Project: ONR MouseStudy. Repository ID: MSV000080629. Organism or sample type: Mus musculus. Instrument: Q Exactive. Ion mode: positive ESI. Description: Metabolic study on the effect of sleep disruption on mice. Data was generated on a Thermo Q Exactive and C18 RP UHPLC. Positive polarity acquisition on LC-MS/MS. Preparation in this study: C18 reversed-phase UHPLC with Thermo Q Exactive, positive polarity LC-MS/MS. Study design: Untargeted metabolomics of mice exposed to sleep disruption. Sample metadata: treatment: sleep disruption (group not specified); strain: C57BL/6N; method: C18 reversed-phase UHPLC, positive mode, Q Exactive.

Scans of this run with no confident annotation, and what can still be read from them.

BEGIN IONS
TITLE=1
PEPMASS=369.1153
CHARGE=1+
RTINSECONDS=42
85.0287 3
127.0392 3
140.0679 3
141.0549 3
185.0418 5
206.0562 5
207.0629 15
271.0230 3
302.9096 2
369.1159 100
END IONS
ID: Ion C15H22NaO9+, likely [M+Na]+ of C15H22O9; structure open.
Peak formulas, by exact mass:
- 369.1159 C15H22NaO9+ (precursor)
- 207.0629 C9H12NaO4+
- 206.0562 C9H11NaO4+•
- 185.0418 C6H10NaO5+
- 141.0549 C7H9O3+
- 127.0392 C6H7O3+
- 85.0287 C4H5O2+
Chance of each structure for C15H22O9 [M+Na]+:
- COc1cc(COC2OC(CO)C(O)C(O)C2O)cc(OC)c1O: 0.10
- none of these: 0.90

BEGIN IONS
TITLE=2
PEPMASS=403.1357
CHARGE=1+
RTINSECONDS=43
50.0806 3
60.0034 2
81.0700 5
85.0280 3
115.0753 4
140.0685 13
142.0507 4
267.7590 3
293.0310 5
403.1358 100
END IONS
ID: By mass alone: 142.0507 C6H8NO3+, 85.0280 C4H5O2+, 81.0700 C6H9+. Formula: undetermined. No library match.

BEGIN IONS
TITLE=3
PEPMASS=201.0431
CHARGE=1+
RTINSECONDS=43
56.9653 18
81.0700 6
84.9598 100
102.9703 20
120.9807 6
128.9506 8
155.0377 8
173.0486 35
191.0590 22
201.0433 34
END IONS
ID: Reads as inorganic or metal-containing ion.

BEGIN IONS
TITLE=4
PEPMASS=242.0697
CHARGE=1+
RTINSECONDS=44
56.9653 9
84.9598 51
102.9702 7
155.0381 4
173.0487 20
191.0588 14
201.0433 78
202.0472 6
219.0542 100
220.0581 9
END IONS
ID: Probably not a sample metabolite as such: calcium adduct ion, CaC9H16NO4+.

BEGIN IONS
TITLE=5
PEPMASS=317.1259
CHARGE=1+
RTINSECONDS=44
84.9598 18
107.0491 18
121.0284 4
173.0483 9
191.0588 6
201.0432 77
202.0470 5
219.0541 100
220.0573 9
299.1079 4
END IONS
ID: Reads as metal adduct ion.

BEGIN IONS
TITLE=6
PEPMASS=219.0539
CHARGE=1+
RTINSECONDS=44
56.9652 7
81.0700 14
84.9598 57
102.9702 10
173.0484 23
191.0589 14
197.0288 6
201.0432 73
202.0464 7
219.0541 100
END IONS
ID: Probably not a sample metabolite as such: calcium adduct ion, CaC7H15O5+.

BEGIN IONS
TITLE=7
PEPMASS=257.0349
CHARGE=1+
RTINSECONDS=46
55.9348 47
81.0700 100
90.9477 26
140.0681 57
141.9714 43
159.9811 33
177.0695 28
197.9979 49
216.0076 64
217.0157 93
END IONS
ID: Precursor loses HPO3 to 177.0695. Formula: undetermined. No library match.

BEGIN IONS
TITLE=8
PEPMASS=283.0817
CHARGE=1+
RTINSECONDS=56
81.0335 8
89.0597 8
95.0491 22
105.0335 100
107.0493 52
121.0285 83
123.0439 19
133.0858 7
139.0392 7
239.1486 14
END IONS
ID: Best ion formula, uncertain: C13H15O7+.
Peak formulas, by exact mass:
- 139.0392 C7H7O3+
- 123.0439 C7H7O2+
- 121.0285 C7H5O2+
- 107.0493 C7H7O+
- 105.0335 C7H5O+
- 95.0491 C6H7O+
- 89.0597 C4H9O2+
- 81.0335 C5H5O+
Chance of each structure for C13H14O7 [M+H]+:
- O=C(OC1C(=O)C(O)C(O)OC1CO)c1ccccc1: 0.16
- O=Cc1ccc(OC2=C(O)C(O)C(O)C(CO)O2)cc1: 0.07
- [(3R,4S,5R,6R)-4,5,6-trihydroxy-2-oxooxepan-3-yl] benzoate, O=C(OC1C(=O)OCC(O)C(O)C1O)c1ccccc1: 0.06
- none of these: 0.71

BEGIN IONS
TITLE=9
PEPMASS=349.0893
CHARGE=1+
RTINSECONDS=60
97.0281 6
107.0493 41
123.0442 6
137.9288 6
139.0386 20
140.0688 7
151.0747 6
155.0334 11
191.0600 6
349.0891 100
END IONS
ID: Formula: undetermined. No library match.

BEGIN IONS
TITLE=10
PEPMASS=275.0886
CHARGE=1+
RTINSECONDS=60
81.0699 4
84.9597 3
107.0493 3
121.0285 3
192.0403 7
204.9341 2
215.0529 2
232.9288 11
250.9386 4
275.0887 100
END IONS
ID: Best ion formula, uncertain: C13H16NaO5+. This ion alone may not settle the call.

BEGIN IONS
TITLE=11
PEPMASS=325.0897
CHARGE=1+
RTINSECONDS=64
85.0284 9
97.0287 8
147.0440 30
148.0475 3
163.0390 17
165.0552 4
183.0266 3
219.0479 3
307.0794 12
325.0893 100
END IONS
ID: Best ion formula, uncertain: C13H18NaO8+. A better scan would help confirm this.
Peak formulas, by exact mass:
- 325.0893 C13H18NaO8+ (precursor)
- 307.0794 C13H16NaO7+ (loss of H2O)
- 219.0479 C6H12NaO7+
- 183.0266 C6H8NaO5+
- 165.0552 C9H9O3+
- 163.0390 C9H7O3+
- 97.0287 C5H5O2+
- 85.0284 C4H5O2+

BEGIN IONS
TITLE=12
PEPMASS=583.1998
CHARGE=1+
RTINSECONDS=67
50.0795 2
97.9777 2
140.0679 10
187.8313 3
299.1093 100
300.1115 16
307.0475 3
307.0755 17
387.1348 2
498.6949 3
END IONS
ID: Tentatively Asp-Phe, NC(CC(=O)O)C(=O)NC(Cc1ccccc1)C(=O)O or a related isomer (C13H16N2O5, [2M+Na]+). This ion alone may not settle the call.
Peak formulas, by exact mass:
- 140.0679 C5H11NNaO2+

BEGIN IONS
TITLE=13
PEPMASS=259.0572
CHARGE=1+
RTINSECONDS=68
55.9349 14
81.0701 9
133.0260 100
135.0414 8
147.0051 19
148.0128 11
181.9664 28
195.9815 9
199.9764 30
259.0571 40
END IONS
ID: Best ion formula, uncertain: C12H12NaO5+. This ion alone may not settle the call.
Peak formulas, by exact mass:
- 259.0571 C12H12NaO5+ (precursor)
- 148.0128 C6H5NaO3+•
- 147.0051 C6H4NaO3+
- 135.0414 C6H8NaO2+
- 133.0260 C6H6NaO2+
- 81.0701 C6H9+

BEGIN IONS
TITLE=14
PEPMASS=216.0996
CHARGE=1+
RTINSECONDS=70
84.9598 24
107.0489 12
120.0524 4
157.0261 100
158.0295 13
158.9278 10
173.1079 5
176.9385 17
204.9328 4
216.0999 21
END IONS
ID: Ion C11H15NNaO2+, likely [M+Na]+ of C11H15NO2; structure open. This ion alone may not settle the call.
Peak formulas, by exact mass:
- 216.0999 C11H15NNaO2+ (precursor)
- 157.0261 C8H6NaO2+ (loss of C3H9N)
- 107.0489 C7H7O+

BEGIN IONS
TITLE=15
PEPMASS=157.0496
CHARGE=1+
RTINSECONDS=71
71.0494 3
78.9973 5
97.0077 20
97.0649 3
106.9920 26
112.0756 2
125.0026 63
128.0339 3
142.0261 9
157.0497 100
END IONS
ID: Best ion formula, uncertain: C7H9O4+. This spectrum alone may not be enough to confirm it. Much of the strong signal is not assigned to this ion.
